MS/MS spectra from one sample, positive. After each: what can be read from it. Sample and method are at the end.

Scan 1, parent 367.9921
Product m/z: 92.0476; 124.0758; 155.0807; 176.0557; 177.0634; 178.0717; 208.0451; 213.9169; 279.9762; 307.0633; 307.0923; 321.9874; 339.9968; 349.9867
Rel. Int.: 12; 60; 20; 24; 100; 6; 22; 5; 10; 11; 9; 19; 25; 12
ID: Precursor loses CO to 339.9968, CH2O2 to 321.9874. Low-mass fragments fit 124.0758 C7H10NO+. No formula scored well. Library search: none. tR 67 s.

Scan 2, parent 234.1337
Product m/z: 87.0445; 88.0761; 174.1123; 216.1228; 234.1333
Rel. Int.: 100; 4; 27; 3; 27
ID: [M+H]+ of C10H19NO5; best candidate, uncertain: 2-[2-acetyloxyethyl(2-hydroxyethyl)amino]ethyl acetate, CC(=O)OCCN(CCO)CCOC(C)=O. Likely class: Carboxylic acids and derivatives. Confidence 0.64. tR 48 s.
Peak assignments: 87.0445 = C4H7O2+; 174.1123 = C8H16NO3+ loss of C2H4O2; 234.1333 = C10H20NO5+ (precursor)
Candidates for C10H19NO5 [M+H]+, with the chance of each: 2-[2-acetyloxyethyl(2-hydroxyethyl)amino]ethyl acetate, CC(=O)OCCN(CCO)CCOC(C)=O 64%; something else 36%

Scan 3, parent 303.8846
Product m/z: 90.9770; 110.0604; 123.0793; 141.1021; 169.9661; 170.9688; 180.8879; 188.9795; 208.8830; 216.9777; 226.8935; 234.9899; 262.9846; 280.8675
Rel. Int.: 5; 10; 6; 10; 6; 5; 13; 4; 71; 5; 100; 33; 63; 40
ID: Reads as inorganic or metal-containing ion. Confidence 0.80. tR 48 s.

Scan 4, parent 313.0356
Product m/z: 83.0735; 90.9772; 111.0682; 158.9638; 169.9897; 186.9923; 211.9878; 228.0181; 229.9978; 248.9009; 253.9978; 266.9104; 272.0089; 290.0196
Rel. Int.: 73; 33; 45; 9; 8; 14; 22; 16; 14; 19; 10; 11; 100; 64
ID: Probably not a sample metabolite as such: iron adduct ion, FeC7H18N4O4Cl+. Confidence 0.75. tR 64 s.

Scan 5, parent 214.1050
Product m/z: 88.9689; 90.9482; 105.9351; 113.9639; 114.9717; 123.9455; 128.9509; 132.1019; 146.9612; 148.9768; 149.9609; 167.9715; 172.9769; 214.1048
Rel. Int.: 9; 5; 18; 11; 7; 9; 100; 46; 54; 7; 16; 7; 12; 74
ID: Ion formula probably C8H17NNaO4+. Much of the strong signal is not assigned to this ion. tR 48 s.

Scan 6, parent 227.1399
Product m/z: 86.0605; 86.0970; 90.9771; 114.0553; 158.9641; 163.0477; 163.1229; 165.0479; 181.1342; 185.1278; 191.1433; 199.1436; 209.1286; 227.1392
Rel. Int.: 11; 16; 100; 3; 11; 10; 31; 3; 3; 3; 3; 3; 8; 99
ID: Likely formula C11H18N2O3 ([M+H]+, ion C11H19N2O3+). tR 49 s.

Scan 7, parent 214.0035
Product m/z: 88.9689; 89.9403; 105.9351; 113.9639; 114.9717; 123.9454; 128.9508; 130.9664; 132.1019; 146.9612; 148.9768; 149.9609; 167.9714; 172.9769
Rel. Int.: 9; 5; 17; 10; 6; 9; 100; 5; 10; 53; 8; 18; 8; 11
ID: Reads as inorganic or metal-containing ion. Confidence 0.80. tR 51 s.

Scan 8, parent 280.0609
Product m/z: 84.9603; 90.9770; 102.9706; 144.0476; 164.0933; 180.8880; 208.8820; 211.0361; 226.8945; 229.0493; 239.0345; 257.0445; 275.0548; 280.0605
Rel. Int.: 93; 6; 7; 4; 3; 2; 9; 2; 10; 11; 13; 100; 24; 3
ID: Probably not a sample metabolite as such: calcium adduct ion, CaC10H14N3O4+. Confidence 0.51. tR 67 s.

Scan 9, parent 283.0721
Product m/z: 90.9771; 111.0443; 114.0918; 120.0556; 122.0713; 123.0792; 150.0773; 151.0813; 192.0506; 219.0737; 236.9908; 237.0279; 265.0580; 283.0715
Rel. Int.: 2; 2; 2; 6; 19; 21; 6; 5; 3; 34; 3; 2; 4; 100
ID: Ion formula probably C10H16N2NaO4S+. Another ion of the same compound would help confirm this. tR 47 s.

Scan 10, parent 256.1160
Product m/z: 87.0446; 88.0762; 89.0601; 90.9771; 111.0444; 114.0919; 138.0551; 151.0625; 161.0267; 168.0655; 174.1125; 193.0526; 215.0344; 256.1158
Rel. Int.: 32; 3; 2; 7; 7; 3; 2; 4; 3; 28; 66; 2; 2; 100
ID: Likely 2-[2-acetyloxyethyl(2-hydroxyethyl)amino]ethyl acetate, CC(=O)OCCN(CCO)CCOC(C)=O (C10H19NO5, [M+Na]+). Confidence 0.75. tR 51 s.
Peak assignments: 87.0446 = C4H7O2+ from *CCOC(C)=O; 88.0762 = C4H10NO+; 111.0444 = C6H7O2+; 114.0919 = C6H12NO+; 168.0655 = C8H10NO3+ loss of C2H9NaO2; 174.1125 = C8H16NO3+ from *CCN(CCO)CCOC(C)=O; 256.1158 = C10H19NNaO5+ (precursor)
Candidates for C10H19NO5 [M+Na]+, with the chance of each: 2-[2-acetyloxyethyl(2-hydroxyethyl)amino]ethyl acetate, CC(=O)OCCN(CCO)CCOC(C)=O 75%; something else 25%

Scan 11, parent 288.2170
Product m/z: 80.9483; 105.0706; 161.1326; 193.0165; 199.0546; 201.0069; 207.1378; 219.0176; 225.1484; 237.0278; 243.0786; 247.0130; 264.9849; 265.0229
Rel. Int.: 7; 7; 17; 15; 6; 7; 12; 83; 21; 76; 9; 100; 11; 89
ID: Likely formula C15H26O4 ([M+NH4]+, ion C15H30NO4+). Much of the strong signal is not assigned to this ion. tR 55 s.

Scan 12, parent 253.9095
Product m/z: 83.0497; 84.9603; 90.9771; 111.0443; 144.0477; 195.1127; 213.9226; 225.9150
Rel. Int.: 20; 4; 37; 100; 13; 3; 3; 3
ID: Reads as inorganic or metal-containing ion. A better scan would help confirm this. Confidence 0.78. tR 47 s.

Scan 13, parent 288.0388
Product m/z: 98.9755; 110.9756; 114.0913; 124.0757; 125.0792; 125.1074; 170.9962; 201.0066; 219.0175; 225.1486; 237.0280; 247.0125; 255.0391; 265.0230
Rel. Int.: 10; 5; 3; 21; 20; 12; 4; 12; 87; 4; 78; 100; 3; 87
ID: Reads as metal adduct ion. Confidence 0.61. tR 50 s.

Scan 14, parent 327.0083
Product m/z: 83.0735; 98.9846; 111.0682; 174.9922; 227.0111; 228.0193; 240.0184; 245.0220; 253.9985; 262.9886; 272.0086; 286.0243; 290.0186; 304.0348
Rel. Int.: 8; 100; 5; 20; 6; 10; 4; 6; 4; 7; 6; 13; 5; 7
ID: Ion formula probably C9H19Cl3O4P+. tR 64 s.

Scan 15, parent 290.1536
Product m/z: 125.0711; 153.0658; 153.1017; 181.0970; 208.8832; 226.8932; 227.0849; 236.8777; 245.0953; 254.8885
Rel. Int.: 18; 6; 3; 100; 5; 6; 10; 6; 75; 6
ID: Ion formula probably C12H24N3O3S+. Confidence 0.62. tR 59 s.
Peak assignments: 125.0711 = C6H9N2O+; 153.0658 = C7H9N2O2+; 181.0970 = C9H13N2O2+; 227.0849 = C10H15N2O2S+ loss of C2H9NO; 245.0953 = C10H17N2O3S+ loss of C2H7N

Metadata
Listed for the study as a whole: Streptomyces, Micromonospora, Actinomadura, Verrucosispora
MS platform: Q Exactive
Preparation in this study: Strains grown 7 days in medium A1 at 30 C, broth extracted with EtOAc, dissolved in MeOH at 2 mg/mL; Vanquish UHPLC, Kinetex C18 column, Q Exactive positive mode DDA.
Extract: ethyl acetate
Medium: medium A1
Strain: PTE-040
Material: bacterial culture crude extract
Method: Q Exactive, C18, positive mode
Time: 7 days
Title: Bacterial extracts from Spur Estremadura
